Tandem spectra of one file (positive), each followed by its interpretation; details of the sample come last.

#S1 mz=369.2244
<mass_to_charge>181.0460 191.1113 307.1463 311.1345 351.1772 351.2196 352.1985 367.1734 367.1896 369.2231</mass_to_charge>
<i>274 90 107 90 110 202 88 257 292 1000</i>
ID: Precursor loses NH3 to 352.1985. No confident formula. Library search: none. Retention time: 3.1 min.

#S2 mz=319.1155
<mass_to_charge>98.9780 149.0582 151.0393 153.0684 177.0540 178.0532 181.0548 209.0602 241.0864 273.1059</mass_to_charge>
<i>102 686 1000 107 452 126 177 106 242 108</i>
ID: Tentative composition C17H19O6+. Estimated probability 0.54. Retention time: 3.2 min.
Assigned peaks: 149.0582 = C9H9O2+; 151.0393 = C8H7O3+; 153.0684 = C12H9+; 177.0540 = C10H9O3+; 209.0602 = C14H9O2+; 241.0864 = C15H13O3+ (loss of C2H6O3)

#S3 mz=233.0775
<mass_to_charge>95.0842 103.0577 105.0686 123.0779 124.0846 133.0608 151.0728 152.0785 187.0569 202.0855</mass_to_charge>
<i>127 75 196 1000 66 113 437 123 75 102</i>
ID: Tentative composition C11H14NaO4+. Retention time: 3.6 min.

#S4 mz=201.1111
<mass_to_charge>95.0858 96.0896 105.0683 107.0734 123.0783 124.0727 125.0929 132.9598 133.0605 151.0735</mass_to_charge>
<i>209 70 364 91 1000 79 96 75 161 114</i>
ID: Tentative composition C10H17O4+. Some main peaks are unassigned, so the spectrum may be mixed. Retention time: 3.6 min.

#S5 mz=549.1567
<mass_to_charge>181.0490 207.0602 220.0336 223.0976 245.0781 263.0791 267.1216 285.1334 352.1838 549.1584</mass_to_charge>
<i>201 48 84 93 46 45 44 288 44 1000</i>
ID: Tentative composition C24H30NaO13+. Estimated probability 0.54. Retention time: 3.6 min.
Assigned peaks: 181.0490 = C9H9O4+; 223.0976 = C12H15O4+; 285.1334 = C14H21O6+; 549.1584 = C24H30NaO13+ (precursor)

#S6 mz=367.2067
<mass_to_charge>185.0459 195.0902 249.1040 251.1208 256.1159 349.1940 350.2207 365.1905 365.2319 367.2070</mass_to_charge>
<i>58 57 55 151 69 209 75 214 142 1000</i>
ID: Tentative composition C20H31O6+. A better scan would help confirm this. Retention time: 3.7 min.

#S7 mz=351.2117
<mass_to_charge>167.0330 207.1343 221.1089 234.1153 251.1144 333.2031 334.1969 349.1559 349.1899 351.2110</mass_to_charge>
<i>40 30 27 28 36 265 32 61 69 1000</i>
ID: Precursor loses H2O to 333.2031. Candidate ion formulas, none certain: C15H31N2O7+ (score 0.49, explains 57%). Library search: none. Retention time: 3.7 min.

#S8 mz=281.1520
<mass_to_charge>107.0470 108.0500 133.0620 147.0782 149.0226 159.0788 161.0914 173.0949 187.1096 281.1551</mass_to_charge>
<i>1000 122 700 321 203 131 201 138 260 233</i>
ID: Tentative composition C19H21O2+. This spectrum alone may not be enough to confirm it. Some main peaks are unassigned, so the spectrum may be mixed. Retention time: 3.8 min.

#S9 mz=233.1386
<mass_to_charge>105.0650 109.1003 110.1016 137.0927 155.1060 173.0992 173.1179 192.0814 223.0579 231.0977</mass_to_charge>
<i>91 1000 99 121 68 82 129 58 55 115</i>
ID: Precursor loses C2H4O2 to 173.1179. Candidate ion formulas, none certain: C11H21O5+ (score 0.26, explains 38%). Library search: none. Retention time: 3.9 min.

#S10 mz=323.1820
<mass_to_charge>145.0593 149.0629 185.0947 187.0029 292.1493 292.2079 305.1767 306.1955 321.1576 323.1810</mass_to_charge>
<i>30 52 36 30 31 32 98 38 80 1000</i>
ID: By mass alone: 145.0593 C5H9N2O3+. No confident formula. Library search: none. Retention time: 3.9 min.

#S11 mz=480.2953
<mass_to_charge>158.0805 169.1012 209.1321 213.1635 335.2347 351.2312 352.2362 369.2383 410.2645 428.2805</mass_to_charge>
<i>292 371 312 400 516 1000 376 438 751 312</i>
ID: Likely formula C26H41NO7 ([M+H]+, ion C26H42NO7+). Likely class: Steroids and steroid derivatives. A better scan would help confirm this. Estimated probability 0.81. Retention time: 4.1 min.
Assigned peaks: 158.0805 = C7H12NO3+; 169.1012 = C13H13+; 209.1321 = C16H17+; 213.1635 = C16H21+; 335.2347 = C24H31O+; 351.2312 = C24H31O2+; 369.2383 = C24H33O3+

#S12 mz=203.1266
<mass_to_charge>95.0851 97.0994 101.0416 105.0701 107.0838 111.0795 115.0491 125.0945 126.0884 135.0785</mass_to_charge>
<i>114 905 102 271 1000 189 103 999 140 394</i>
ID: No confident formula. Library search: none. Retention time: 4.2 min.

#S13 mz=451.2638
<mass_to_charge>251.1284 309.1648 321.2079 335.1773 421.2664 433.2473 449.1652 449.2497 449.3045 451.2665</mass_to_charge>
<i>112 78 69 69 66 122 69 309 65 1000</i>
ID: Tentative composition C25H39O7+. A better scan would help confirm this. Retention time: 4.4 min.

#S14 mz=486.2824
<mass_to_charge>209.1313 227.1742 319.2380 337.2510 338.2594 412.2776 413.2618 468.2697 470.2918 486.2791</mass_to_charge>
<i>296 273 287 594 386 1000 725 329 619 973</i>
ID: Likely formula C26H41NO6 ([M+Na]+, ion C26H41NNaO6+). Likely class: Steroids and steroid derivatives. A better scan would help confirm this. Estimated probability 0.82. Retention time: 4.5 min.
Structure candidates for C26H41NO6 [M+Na]+, most likely first: 18% 7-oxo-glycodeoxycholate, CC(CCC(=O)NCC(=O)O)C1CCC2C3C(=O)CC4CC(O)CCC4(C)C3CC(O)C12C; 82% other
Assigned peaks: 413.2618 = C24H38NaO4+ (loss of C2H3NO2); 468.2697 = C26H39NNaO5+ (loss of H2O); 486.2791 = C26H41NNaO6+ (precursor)

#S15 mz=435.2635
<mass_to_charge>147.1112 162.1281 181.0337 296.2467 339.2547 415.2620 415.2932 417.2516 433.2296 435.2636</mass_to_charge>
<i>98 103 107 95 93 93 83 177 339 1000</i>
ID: Precursor loses H2O to 417.2516. By mass alone: 162.1281 C11H16N+, 147.1112 C6H15N2O2+. No confident formula. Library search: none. Retention time: 4.5 min.

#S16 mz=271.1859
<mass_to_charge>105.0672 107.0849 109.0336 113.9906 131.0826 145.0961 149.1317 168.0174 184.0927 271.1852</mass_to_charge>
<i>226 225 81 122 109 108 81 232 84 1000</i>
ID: No confident formula. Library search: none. Retention time: 4.7 min.

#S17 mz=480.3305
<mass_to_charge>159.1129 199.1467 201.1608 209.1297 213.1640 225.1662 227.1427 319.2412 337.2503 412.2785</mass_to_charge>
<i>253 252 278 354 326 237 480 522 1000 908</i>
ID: Likely formula C27H45NO6 ([M+H]+, ion C27H46NO6+). Likely class: Steroids and steroid derivatives. Estimated probability 0.95. Retention time: 4.7 min.
Structure candidates for C27H45NO6 [M+H]+, most likely first: 21% COC1CCC2(C)C(C1)CC(O)C1C2CC(O)C2(C)C(C(C)CCC(=O)NCC(=O)O)CCC12; 20% COC1CC2CC(O)CCC2(C)C2CC(O)C3(C)C(C(C)CCC(=O)NCC(=O)O)CCC3C12; 6% COC1CC2C(C(O)CC3CC(O)CCC32C)C2CCC(C(C)CCC(=O)NCC(=O)O)C12C; 6% CC(CCC(=O)NCCC(=O)O)C1CCC2C3C(O)CC4CC(O)CCC4(C)C3CC(O)C12C; 47% other
Assigned peaks: 199.1467 = C15H19+; 213.1640 = C16H21+; 227.1427 = C16H19O+; 319.2412 = C24H31+; 337.2503 = C24H33O+

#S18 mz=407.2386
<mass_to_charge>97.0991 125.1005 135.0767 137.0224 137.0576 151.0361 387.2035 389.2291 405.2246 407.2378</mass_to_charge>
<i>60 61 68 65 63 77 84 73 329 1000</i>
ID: Tentative composition C21H36NaO6+. This ion alone may not settle the call. Retention time: 4.7 min.

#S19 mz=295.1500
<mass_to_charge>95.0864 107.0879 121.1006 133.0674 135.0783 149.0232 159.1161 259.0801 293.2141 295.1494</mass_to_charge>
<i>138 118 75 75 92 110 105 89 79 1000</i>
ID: Tentative composition C23H19+. Possibly formed in the source. Retention time: 5.1 min.

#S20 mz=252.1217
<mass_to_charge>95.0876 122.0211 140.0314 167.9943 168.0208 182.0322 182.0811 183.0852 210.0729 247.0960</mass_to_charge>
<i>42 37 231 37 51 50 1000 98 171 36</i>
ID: No confident formula. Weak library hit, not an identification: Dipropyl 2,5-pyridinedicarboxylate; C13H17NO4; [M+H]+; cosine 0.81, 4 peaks. Retention time: 5.2 min.

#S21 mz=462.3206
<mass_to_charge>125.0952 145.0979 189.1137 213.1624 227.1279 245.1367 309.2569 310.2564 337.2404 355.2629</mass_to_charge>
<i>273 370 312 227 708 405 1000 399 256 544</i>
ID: Tentative composition C27H44NO5+. Estimated probability 0.88. Retention time: 5.2 min.
Assigned peaks: 125.0952 = C8H13O+; 213.1624 = C16H21+; 227.1279 = C12H19O4+; 245.1367 = C12H21O5+; 309.2569 = C23H33+; 355.2629 = C24H35O2+

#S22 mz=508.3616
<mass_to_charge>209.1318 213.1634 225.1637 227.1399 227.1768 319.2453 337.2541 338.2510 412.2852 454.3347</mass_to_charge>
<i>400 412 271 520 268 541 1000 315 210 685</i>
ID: Ion formula C29H50NO6+; adduct and structure open. Likely class: Steroids and steroid derivatives. Estimated probability 1.00. Retention time: 5.3 min.
Assigned peaks: 209.1318 = C16H17+; 213.1634 = C16H21+; 225.1637 = C17H21+; 319.2453 = C17H35O5+; 338.2510 = C16H36NO6+; 412.2852 = C26H38NO3+ (loss of C3H12O3); 454.3347 = C29H44NO3+ (loss of 3 H2O)

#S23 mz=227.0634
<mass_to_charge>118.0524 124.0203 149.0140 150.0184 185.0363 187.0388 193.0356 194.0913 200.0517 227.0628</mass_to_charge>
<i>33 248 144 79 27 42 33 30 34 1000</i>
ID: Ion formula C13H11N2S+; adduct and structure open. A better scan would help confirm this. Retention time: 5.3 min.

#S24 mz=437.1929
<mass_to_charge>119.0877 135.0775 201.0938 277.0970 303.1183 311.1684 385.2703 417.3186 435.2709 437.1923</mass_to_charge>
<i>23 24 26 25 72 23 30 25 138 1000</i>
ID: Tentative composition C24H30NaO6+. A better scan would help confirm this. Retention time: 5.4 min.

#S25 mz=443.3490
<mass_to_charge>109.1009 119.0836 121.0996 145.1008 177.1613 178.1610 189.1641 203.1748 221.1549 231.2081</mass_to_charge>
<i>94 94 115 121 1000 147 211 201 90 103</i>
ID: Ion formula C29H47O3+; adduct and structure open. A better scan would help confirm this. Some main peaks are unassigned, so the spectrum may be mixed. Retention time: 5.6 min.

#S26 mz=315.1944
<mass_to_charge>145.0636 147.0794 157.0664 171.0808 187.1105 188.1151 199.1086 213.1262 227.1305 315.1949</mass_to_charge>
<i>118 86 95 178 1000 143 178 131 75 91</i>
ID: [M+H]+ of C20H26O3; best candidate, uncertain: CC(C)c1ccc2c(c1)C(=O)CC1C(C)(C(=O)O)CCCC21C. Likely class: Prenol lipids. Estimated probability 0.64. Retention time: 5.8 min.
Structure candidates for C20H26O3 [M+H]+, most likely first: 64% CC(C)c1ccc2c(c1)C(=O)CC1C(C)(C(=O)O)CCCC21C; 6% CC(C)c1ccc2c(c1)C(=O)CC1C(C)(C)CCCC21C(=O)O; 5% CC(C)c1ccc2c(c1)C(=O)CC1C(C)(OC=O)CCCC21C; 4% CC(C)c1ccc2c(c1)CC(=O)C1C(C)(C(=O)O)CCCC21C; 4% CC(C)c1ccc2c(c1)C(=O)CC1(C)C(C(=O)O)CCCC21C; 17% other
Assigned peaks: 145.0636 = C10H9O+; 147.0794 = C10H11O+; 171.0808 = C12H11O+; 187.1105 = C13H15O+; 213.1262 = C15H17O+; 315.1949 = C20H27O3+ (precursor)

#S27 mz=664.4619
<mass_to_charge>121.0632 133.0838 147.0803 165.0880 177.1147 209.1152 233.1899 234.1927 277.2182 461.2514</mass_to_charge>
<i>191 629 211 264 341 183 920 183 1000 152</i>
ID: Tentative composition C34H66NO11+. Estimated probability 0.56. Retention time: 6.2 min.
Assigned peaks: 121.0632 = C8H9O+; 147.0803 = C10H11O+; 209.1152 = C12H17O3+; 233.1899 = C16H25O+; 277.2182 = C18H29O2+

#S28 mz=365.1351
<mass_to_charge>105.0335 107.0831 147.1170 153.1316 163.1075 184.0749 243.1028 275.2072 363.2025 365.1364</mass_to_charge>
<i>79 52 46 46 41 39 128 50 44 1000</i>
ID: By mass alone: 147.1170 C11H15+. No confident formula. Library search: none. Retention time: 6.2 min.

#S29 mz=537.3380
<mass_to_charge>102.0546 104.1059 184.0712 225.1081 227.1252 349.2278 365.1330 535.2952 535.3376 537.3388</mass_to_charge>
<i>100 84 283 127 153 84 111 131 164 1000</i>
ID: By mass alone: 104.1059 C5H14NO+, 102.0546 C4H8NO2+. No confident formula. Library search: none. Retention time: 6.2 min.

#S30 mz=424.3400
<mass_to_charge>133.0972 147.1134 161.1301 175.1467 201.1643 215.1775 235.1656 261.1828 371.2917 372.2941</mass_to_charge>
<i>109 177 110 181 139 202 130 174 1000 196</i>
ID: No confident formula. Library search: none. Retention time: 6.5 min.

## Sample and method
Source given for the study: animalia
Acquired on: maXis
Preparation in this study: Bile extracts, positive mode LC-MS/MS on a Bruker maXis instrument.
Method: positive mode LC-MS/MS, maXis
Material: bile
Data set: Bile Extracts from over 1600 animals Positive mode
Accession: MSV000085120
